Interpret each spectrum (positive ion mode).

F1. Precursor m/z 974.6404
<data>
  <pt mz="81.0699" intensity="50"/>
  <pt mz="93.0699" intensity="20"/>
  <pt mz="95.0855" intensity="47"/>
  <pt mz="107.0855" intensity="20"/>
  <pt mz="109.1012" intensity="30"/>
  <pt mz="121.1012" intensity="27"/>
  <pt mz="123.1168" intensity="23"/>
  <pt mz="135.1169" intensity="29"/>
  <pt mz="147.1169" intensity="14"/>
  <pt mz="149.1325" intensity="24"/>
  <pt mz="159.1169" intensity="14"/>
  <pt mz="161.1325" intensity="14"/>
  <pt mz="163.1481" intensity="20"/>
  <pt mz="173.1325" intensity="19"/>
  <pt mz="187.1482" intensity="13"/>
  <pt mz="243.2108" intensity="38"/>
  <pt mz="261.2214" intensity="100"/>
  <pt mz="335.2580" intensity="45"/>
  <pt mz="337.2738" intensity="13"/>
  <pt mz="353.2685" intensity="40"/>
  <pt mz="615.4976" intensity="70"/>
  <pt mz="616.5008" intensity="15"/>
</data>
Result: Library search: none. No formula scored well. Fragments with one fitting formula: 173.1325 C13H17+, 163.1481 C12H19+, 161.1325 C12H17+, 159.1169 C12H15+, 149.1325 C11H17+, 147.1169 C11H15+, 135.1169 C10H15+, 123.1168 C9H15+, 109.1012 C8H13+, 107.0855 C8H11+, 95.0855 C7H11+, 93.0699 C7H9+, 81.0699 C6H9+. Elutes at 537 s.

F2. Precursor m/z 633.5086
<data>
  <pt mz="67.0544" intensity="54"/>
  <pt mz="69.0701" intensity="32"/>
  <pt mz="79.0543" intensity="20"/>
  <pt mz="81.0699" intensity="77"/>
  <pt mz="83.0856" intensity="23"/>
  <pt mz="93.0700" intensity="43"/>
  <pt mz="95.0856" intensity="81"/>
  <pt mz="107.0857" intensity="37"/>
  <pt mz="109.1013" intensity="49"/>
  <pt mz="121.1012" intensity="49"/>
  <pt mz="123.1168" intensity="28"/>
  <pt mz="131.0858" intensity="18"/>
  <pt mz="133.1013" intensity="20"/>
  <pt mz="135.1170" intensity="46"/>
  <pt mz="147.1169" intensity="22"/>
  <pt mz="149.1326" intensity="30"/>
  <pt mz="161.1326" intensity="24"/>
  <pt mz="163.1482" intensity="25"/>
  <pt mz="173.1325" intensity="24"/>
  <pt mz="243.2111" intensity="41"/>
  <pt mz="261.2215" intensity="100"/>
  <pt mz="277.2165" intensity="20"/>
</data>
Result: Best ion formula, uncertain: C39H69O6+. Elutes at 543 s.
Peak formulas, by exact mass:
- 67.0544 = C5H7+
- 69.0701 = C5H9+
- 79.0543 = C6H7+
- 81.0699 = C6H9+
- 83.0856 = C6H11+
- 93.0700 = C7H9+
- 95.0856 = C7H11+
- 107.0857 = C8H11+
- 109.1013 = C8H13+
- 123.1168 = C9H15+
- 131.0858 = C10H11+
- 133.1013 = C10H13+
- 135.1170 = C10H15+
- 147.1169 = C11H15+
- 149.1326 = C11H17+
- 161.1326 = C12H17+
- 163.1482 = C12H19+
- 173.1325 = C13H17+
- 243.2111 = C18H27+
- 261.2215 = C18H29O+
- 277.2165 = C18H29O2+

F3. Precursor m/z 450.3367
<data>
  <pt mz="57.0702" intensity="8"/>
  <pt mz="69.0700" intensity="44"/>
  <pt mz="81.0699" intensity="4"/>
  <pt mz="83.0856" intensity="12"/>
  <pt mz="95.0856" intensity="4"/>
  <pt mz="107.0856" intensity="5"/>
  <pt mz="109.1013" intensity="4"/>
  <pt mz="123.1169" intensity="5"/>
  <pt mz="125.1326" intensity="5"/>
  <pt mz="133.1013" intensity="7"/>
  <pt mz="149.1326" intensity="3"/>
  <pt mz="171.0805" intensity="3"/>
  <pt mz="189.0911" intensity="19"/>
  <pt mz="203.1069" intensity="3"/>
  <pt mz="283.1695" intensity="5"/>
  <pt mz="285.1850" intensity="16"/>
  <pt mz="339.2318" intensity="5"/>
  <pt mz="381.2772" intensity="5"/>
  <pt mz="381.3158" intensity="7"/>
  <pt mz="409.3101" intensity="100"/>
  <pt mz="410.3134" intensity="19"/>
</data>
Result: Best ion formula, uncertain: C30H44NO2+. This ion alone may not settle the call. Elutes at 542 s.
Peak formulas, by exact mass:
- 57.0702 = C4H9+
- 69.0700 = C5H9+
- 81.0699 = C6H9+
- 83.0856 = C6H11+
- 95.0856 = C7H11+
- 107.0856 = C8H11+
- 123.1169 = C9H15+
- 125.1326 = C9H17+
- 133.1013 = C10H13+
- 189.0911 = C12H13O2+
- 283.1695 = C19H23O2+
- 285.1850 = C19H25O2+
- 339.2318 = C23H31O2+
- 381.3158 = C27H41O+ loss of C3H3NO
- 409.3101 = C28H41O2+ loss of C2H3N

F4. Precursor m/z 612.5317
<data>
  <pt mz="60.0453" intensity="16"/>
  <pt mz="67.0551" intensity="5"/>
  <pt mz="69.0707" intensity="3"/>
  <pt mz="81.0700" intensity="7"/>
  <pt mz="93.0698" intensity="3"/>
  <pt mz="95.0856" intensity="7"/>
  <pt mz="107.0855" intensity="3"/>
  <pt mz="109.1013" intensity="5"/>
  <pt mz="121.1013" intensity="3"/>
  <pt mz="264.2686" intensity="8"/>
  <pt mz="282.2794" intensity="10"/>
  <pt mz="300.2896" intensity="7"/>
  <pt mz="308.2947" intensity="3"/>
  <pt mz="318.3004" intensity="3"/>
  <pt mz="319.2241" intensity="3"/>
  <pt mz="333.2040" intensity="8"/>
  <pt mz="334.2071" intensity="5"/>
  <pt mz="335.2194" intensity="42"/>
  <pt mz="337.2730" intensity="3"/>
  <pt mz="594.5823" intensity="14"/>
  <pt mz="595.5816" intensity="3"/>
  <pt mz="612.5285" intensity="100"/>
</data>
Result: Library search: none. No formula scored well. Fragments with one fitting formula: 109.1013 C8H13+, 107.0855 C8H11+, 95.0856 C7H11+, 93.0698 C7H9+, 81.0700 C6H9+. Elutes at 543 s.

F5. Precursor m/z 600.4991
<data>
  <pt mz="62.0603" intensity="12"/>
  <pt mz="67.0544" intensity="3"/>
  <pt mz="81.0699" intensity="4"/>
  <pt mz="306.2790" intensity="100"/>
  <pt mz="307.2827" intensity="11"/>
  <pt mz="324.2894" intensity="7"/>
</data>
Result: The ion is C38H66NO4+. A better scan would help confirm this. Elutes at 537 s.
Peak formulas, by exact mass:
- 62.0603 = C2H8NO+
- 306.2790 = C20H36NO+
- 324.2894 = C20H38NO2+

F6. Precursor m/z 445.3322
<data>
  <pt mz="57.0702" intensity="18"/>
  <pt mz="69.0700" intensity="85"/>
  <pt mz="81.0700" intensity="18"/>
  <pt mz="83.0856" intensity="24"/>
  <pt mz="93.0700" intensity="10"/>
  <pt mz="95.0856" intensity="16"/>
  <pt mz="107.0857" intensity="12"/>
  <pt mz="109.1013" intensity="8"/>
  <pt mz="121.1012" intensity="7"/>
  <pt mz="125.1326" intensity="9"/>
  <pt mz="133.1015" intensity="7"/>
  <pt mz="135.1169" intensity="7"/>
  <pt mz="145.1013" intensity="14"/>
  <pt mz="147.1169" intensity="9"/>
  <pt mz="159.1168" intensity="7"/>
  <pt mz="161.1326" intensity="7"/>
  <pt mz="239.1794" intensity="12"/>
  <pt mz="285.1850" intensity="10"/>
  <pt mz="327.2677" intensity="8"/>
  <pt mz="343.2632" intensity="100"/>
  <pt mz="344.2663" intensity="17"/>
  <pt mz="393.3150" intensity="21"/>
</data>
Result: Ion C28H45O4+, likely [M+H]+ of C28H44O4; structure open. Elutes at 547 s.
Peak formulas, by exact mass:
- 57.0702 = C4H9+
- 69.0700 = C5H9+
- 81.0700 = C6H9+
- 83.0856 = C6H11+
- 93.0700 = C7H9+
- 95.0856 = C7H11+
- 107.0857 = C8H11+
- 109.1013 = C8H13+
- 125.1326 = C9H17+
- 133.1015 = C10H13+
- 135.1169 = C10H15+
- 145.1013 = C11H13+
- 147.1169 = C11H15+
- 159.1168 = C12H15+
- 161.1326 = C12H17+
- 239.1794 = C18H23+
- 285.1850 = C19H25O2+
- 327.2677 = C23H35O+
- 343.2632 = C23H35O2+

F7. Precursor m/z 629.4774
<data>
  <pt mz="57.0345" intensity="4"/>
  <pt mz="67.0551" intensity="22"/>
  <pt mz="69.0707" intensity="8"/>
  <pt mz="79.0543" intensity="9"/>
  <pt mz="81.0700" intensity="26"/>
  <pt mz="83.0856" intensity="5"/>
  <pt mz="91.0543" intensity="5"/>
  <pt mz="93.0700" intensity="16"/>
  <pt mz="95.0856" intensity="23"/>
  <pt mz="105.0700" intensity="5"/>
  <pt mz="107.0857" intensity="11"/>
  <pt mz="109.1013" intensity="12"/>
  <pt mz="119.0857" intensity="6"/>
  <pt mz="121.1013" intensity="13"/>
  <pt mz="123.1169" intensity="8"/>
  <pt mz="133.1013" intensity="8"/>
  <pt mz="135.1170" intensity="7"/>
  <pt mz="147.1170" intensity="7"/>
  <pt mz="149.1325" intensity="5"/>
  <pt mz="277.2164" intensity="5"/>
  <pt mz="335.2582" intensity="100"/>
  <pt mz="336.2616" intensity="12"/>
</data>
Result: Best ion formula, uncertain: C39H65O6+. Elutes at 534 s.
Peak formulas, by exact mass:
- 57.0345 = C3H5O+
- 67.0551 = C5H7+
- 69.0707 = C5H9+
- 79.0543 = C6H7+
- 81.0700 = C6H9+
- 83.0856 = C6H11+
- 91.0543 = C7H7+
- 93.0700 = C7H9+
- 95.0856 = C7H11+
- 105.0700 = C8H9+
- 107.0857 = C8H11+
- 109.1013 = C8H13+
- 119.0857 = C9H11+
- 123.1169 = C9H15+
- 133.1013 = C10H13+
- 135.1170 = C10H15+
- 147.1170 = C11H15+
- 149.1325 = C11H17+
- 277.2164 = C18H29O2+
- 335.2582 = C21H35O3+

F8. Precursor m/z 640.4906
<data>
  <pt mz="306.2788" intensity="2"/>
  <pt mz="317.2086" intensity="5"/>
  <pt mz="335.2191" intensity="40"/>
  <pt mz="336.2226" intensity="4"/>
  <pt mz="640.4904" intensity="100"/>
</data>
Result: Best ion formula, uncertain: C38H67NNaO5+. Elutes at 538 s.
Peak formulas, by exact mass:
- 306.2788 = C20H36NO+
- 317.2086 = C18H30NaO3+
- 335.2191 = C18H32NaO4+
- 640.4904 = precursor

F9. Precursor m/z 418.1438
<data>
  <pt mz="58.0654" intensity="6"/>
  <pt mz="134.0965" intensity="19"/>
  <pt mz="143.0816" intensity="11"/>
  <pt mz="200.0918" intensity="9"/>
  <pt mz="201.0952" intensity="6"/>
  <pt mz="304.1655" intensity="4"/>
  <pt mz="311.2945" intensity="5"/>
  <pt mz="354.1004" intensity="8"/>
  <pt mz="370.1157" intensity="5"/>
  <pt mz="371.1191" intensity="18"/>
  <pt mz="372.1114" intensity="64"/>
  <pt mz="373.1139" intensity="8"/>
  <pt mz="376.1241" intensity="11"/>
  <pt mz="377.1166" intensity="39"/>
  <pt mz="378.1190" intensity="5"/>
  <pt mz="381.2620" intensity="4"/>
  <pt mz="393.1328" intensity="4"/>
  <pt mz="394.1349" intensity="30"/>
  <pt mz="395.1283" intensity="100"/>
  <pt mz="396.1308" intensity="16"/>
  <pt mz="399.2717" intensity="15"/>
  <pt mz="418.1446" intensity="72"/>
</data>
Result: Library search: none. No formula scored well. Fragments with one fitting formula: 143.0816 C6H11N2O2+, 134.0965 C9H12N+, 58.0654 C3H8N+. Elutes at 542 s.

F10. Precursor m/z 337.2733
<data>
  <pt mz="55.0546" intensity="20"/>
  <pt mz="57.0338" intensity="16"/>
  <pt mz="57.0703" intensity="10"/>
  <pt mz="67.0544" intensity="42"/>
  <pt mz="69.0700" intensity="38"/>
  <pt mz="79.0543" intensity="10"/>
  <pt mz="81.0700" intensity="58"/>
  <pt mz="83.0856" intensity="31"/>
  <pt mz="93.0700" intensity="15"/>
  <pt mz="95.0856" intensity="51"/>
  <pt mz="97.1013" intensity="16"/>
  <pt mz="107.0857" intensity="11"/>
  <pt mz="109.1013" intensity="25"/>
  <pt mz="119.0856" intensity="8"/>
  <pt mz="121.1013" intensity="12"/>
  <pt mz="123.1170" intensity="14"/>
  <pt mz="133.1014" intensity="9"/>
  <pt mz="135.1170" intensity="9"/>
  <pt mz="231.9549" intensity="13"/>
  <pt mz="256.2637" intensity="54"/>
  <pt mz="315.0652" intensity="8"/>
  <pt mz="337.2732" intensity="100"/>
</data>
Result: A weak lead: MG 18:2, C21H38O4, [M+H-H2O]+. Elutes at 544 s.
Peak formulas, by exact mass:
- 55.0546 = C4H7+
- 57.0338 = C3H5O+
- 57.0703 = C4H9+
- 67.0544 = C5H7+
- 69.0700 = C5H9+
- 79.0543 = C6H7+
- 81.0700 = C6H9+
- 83.0856 = C6H11+
- 93.0700 = C7H9+
- 95.0856 = C7H11+
- 97.1013 = C7H13+
- 107.0857 = C8H11+
- 109.1013 = C8H13+
- 119.0856 = C9H11+
- 123.1170 = C9H15+
- 133.1014 = C10H13+
- 135.1170 = C10H15+
- 337.2732 = precursor

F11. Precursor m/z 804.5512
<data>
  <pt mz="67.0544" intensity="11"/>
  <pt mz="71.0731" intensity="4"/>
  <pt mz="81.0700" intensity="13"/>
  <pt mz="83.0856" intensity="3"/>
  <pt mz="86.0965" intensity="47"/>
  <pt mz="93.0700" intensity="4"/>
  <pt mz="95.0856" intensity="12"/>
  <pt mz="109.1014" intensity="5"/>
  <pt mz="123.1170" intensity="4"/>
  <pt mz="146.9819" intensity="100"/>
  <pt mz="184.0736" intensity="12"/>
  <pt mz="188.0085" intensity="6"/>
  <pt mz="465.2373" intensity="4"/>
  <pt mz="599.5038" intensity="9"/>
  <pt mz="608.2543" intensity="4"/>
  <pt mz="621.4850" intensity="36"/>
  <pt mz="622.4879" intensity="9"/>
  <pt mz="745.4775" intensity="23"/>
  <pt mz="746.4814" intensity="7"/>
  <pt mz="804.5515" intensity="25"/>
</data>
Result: A weak lead: PC 36:4, C44H80NO8P, [M+Na]+. Elutes at 535 s.
Peak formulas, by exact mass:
- 67.0544 = C5H7+
- 81.0700 = C6H9+
- 86.0965 = C5H12N+
- 95.0856 = C7H11+
- 109.1014 = C8H13+
- 146.9819 = C2H5NaO4P+
- 188.0085 = C4H8NNaO4P+
- 465.2373 = C23H39NaO6P+
- 599.5038 = C39H67O4+
- 745.4775 = C41H71NaO8P+ loss of C3H9N
- 804.5515 = precursor

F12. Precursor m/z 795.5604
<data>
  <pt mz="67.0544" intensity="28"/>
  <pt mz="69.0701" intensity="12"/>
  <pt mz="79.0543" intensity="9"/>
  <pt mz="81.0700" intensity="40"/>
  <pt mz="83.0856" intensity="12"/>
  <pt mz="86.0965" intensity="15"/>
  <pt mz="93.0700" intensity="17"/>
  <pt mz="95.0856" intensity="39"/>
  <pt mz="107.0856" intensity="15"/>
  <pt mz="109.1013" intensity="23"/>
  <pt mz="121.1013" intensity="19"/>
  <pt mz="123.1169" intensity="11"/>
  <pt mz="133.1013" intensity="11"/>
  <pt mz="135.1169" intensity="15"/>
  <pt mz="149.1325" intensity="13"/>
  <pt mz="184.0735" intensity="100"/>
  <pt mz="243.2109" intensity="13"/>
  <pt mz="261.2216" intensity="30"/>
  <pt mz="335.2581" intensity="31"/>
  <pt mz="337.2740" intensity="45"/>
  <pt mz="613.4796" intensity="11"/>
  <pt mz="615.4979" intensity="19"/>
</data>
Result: Best ion formula, uncertain: C42H81N2NaO8P+. This ion alone may not settle the call. Elutes at 544 s.
Peak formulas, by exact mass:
- 67.0544 = C5H7+
- 69.0701 = C5H9+
- 79.0543 = C6H7+
- 81.0700 = C6H9+
- 83.0856 = C6H11+
- 86.0965 = C5H12N+
- 93.0700 = C7H9+
- 95.0856 = C7H11+
- 107.0856 = C8H11+
- 109.1013 = C8H13+
- 123.1169 = C9H15+
- 133.1013 = C10H13+
- 135.1169 = C10H15+
- 149.1325 = C11H17+
- 243.2109 = C18H27+
- 261.2216 = C18H29O+

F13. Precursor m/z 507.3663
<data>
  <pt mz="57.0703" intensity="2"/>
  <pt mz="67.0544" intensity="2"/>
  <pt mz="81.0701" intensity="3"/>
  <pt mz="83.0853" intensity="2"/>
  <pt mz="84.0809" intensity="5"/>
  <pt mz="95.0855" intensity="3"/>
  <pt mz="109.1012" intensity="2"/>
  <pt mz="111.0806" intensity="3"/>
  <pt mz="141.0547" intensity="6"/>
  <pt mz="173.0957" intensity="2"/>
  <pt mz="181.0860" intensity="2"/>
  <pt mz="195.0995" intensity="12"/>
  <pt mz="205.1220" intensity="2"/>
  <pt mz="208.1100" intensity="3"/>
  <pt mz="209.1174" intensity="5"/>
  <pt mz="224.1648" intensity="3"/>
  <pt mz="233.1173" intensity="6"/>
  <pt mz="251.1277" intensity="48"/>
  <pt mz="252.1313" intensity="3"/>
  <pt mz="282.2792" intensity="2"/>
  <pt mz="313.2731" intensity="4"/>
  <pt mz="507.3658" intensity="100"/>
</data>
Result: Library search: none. No formula scored well. Fragments with one fitting formula: 141.0547 C7H9O3+, 111.0806 C7H11O+, 95.0855 C7H11+, 84.0809 C5H10N+, 81.0701 C6H9+. Elutes at 546 s.

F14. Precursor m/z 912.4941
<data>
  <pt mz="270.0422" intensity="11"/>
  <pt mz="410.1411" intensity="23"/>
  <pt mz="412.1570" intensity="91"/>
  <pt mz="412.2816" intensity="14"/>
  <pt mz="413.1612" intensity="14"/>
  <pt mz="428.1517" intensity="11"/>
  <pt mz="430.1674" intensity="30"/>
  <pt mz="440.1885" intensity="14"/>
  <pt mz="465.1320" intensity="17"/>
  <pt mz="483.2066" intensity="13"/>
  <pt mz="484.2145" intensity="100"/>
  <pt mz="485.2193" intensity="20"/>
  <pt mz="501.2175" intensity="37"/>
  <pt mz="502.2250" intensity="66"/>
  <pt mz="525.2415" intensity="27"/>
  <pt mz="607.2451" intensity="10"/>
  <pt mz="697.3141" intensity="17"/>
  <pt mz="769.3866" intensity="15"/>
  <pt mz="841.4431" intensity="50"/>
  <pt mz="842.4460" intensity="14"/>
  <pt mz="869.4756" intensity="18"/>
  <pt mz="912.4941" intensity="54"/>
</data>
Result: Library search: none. No formula scored well. Elutes at 545 s.

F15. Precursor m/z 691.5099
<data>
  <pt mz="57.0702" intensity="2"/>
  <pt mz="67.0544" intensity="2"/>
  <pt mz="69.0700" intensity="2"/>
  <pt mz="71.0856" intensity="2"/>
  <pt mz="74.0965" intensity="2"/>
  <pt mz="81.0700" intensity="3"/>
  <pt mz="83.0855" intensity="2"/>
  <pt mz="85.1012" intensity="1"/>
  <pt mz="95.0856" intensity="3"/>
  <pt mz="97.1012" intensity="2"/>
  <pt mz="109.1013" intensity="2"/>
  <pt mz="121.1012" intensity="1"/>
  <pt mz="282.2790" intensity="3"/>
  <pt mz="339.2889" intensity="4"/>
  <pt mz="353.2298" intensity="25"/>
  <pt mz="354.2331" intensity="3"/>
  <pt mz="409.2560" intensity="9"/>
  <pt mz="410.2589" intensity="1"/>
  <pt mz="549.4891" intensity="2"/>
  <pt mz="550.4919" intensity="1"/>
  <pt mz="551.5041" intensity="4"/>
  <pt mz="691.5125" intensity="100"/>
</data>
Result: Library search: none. No formula scored well. Fragments with one fitting formula: 109.1013 C8H13+, 97.1012 C7H13+, 95.0856 C7H11+, 83.0855 C6H11+, 81.0700 C6H9+, 74.0965 C4H12N+, 71.0856 C5H11+, 69.0700 C5H9+, 67.0544 C5H7+, 57.0702 C4H9+. Elutes at 541 s.

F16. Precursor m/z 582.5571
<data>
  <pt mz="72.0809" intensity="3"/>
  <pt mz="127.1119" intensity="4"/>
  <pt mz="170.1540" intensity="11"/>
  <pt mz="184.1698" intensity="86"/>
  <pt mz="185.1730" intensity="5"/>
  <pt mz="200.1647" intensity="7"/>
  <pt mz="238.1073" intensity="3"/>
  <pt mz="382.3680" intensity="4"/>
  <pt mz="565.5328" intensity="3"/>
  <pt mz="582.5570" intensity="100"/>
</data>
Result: Best ion formula, uncertain: C35H72N3O3+. A better scan would help confirm this. Elutes at 543 s.
Peak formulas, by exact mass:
- 127.1119 = C8H15O+
- 170.1540 = C10H20NO+
- 184.1698 = C11H22NO+
- 200.1647 = C11H22NO2+
- 382.3680 = C24H48NO2+
- 582.5570 = precursor

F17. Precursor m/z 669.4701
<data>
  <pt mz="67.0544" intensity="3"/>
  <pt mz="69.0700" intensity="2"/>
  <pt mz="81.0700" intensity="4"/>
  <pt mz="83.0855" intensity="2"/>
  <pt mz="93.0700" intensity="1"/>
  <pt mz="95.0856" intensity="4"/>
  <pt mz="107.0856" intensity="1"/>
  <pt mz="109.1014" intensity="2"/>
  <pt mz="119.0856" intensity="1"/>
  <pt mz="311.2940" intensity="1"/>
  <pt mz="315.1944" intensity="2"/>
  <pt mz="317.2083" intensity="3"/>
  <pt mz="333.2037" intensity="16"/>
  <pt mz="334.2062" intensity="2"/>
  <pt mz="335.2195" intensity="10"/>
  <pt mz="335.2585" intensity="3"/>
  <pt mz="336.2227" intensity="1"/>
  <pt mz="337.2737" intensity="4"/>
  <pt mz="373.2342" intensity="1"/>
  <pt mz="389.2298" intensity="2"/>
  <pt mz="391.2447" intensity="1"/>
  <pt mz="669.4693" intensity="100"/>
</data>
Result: Best ion formula, uncertain: C39H66NaO7+. Elutes at 536 s.
Peak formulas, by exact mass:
- 67.0544 = C5H7+
- 69.0700 = C5H9+
- 81.0700 = C6H9+
- 83.0855 = C6H11+
- 93.0700 = C7H9+
- 95.0856 = C7H11+
- 107.0856 = C8H11+
- 109.1014 = C8H13+
- 119.0856 = C9H11+
- 311.2940 = C20H39O2+
- 317.2083 = C18H30NaO3+
- 333.2037 = C18H30NaO4+
- 335.2195 = C18H32NaO4+
- 335.2585 = C21H35O3+
- 337.2737 = C21H37O3+
- 373.2342 = C21H34NaO4+
- 389.2298 = C21H34NaO5+
- 391.2447 = C21H36NaO5+
- 669.4693 = precursor

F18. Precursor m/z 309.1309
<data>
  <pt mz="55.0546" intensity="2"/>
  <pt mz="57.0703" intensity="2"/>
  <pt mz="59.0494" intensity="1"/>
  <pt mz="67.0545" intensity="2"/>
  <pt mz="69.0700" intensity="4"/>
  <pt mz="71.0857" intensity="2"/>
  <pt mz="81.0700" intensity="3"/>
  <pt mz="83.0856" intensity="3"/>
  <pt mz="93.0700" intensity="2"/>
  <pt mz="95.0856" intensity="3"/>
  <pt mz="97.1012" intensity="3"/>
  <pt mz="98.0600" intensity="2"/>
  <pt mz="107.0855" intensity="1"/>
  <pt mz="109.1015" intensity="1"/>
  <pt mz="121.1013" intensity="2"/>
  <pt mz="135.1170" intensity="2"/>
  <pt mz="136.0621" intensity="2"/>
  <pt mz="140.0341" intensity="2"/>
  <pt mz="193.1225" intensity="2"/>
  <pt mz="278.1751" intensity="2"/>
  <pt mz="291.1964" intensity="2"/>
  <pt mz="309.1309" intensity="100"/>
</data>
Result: Ion C14H22NaO6+, likely [M+Na]+ of C14H22O6; structure open. Elutes at 539 s.
Peak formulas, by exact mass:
- 55.0546 = C4H7+
- 57.0703 = C4H9+
- 59.0494 = C3H7O+
- 67.0545 = C5H7+
- 69.0700 = C5H9+
- 71.0857 = C5H11+
- 81.0700 = C6H9+
- 83.0856 = C6H11+
- 93.0700 = C7H9+
- 95.0856 = C7H11+
- 97.1012 = C7H13+
- 107.0855 = C8H11+
- 109.1015 = C8H13+
- 135.1170 = C10H15+
- 193.1225 = C12H17O2+
- 309.1309 = precursor

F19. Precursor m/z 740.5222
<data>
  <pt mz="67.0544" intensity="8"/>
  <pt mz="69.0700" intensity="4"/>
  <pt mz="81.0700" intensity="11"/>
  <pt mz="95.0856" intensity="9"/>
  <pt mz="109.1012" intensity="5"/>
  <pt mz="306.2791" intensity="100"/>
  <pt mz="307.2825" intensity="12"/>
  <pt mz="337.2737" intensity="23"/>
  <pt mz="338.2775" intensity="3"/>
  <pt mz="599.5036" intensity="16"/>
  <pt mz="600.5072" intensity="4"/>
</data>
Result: Ion C41H75NO8P+, likely [M+H]+ of C41H74NO8P; structure open. Likely class: Glycerophospholipids. Elutes at 537 s.
Chance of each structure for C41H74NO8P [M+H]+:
- 0.30 LNAPE 18:2/N-18:2, CCCCCC=CCC=CCCCCCCCC(=O)NCCOP(=O)(O)OCC(O)COC(=O)CCCCCCCC=CCC=CCCCCC
- 0.70 not listed
Peak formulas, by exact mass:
- 67.0544 = C5H7+
- 69.0700 = C5H9+
- 81.0700 = C6H9+
- 95.0856 = C7H11+
- 109.1012 = C8H13+
- 306.2791 = C20H36NO+
- 337.2737 = C21H37O3+
- 599.5036 = C39H67O4+

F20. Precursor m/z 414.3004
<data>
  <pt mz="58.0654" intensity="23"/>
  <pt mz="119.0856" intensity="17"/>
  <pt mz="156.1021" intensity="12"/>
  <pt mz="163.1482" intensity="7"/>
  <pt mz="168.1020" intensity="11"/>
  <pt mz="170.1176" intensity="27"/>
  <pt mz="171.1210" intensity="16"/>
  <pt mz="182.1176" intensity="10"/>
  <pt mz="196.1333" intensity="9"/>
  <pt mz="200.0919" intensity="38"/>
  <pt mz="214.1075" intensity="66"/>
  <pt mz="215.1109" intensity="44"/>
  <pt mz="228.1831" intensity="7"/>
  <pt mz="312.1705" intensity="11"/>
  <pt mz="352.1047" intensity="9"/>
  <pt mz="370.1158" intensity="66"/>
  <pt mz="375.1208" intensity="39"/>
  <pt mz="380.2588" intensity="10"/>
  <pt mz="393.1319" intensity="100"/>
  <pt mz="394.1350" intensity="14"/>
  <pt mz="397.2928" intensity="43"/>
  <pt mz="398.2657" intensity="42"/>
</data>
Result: The ion is C26H40NO3+. A better scan would help confirm this. Much of the strong signal is not assigned to this ion. Elutes at 543 s.

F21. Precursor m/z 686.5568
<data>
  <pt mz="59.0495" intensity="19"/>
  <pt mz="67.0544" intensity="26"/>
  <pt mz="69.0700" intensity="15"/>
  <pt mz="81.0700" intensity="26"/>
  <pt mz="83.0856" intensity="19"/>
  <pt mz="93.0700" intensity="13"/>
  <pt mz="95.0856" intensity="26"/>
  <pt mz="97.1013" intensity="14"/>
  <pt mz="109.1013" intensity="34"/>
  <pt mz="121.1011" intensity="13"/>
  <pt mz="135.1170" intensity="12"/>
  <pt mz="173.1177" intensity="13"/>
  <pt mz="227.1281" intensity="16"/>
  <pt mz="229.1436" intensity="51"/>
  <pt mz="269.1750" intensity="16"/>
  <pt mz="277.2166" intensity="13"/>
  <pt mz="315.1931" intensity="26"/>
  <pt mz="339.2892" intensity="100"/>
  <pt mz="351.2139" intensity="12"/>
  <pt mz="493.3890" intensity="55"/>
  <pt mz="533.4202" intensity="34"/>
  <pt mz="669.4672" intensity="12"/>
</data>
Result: Best ion formula, uncertain: C39H76NO8+. Elutes at 542 s.
Peak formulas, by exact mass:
- 59.0495 = C3H7O+
- 67.0544 = C5H7+
- 69.0700 = C5H9+
- 81.0700 = C6H9+
- 83.0856 = C6H11+
- 93.0700 = C7H9+
- 95.0856 = C7H11+
- 97.1013 = C7H13+
- 109.1013 = C8H13+
- 135.1170 = C10H15+
- 173.1177 = C9H17O3+
- 227.1281 = C12H19O4+
- 229.1436 = C12H21O4+
- 269.1750 = C15H25O4+
- 277.2166 = C18H29O2+
- 339.2892 = C21H39O3+

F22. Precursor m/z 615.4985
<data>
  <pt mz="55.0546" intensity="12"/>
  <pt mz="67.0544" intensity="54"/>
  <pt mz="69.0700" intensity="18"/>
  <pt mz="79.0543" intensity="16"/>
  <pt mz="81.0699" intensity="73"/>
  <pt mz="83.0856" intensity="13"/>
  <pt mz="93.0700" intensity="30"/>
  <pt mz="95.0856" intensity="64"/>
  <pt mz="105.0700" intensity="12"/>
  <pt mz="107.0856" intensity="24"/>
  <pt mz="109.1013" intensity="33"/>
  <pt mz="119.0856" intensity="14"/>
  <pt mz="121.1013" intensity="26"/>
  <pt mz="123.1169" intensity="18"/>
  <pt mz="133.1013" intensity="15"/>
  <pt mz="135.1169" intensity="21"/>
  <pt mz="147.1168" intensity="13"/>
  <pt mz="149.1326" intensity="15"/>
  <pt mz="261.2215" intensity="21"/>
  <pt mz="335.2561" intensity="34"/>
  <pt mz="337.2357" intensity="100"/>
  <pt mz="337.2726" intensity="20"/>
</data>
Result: The ion is C39H67O5+. Likely class: Glycerolipids. Elutes at 542 s.
Peak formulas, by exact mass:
- 55.0546 = C4H7+
- 67.0544 = C5H7+
- 69.0700 = C5H9+
- 79.0543 = C6H7+
- 81.0699 = C6H9+
- 83.0856 = C6H11+
- 93.0700 = C7H9+
- 95.0856 = C7H11+
- 105.0700 = C8H9+
- 107.0856 = C8H11+
- 109.1013 = C8H13+
- 119.0856 = C9H11+
- 123.1169 = C9H15+
- 133.1013 = C10H13+
- 135.1169 = C10H15+
- 147.1168 = C11H15+
- 149.1326 = C11H17+
- 261.2215 = C18H29O+

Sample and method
Source: Alternaria
Mass spectrometer: Q Exactive
Study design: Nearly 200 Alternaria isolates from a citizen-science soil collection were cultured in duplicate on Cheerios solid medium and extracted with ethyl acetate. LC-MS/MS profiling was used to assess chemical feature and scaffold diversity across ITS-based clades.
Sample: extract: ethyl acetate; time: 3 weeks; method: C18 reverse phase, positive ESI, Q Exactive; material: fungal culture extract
Title: Chemical and Genetic Fungal Diversity
Tags: LCMS, ALTERNARIA
MassIVE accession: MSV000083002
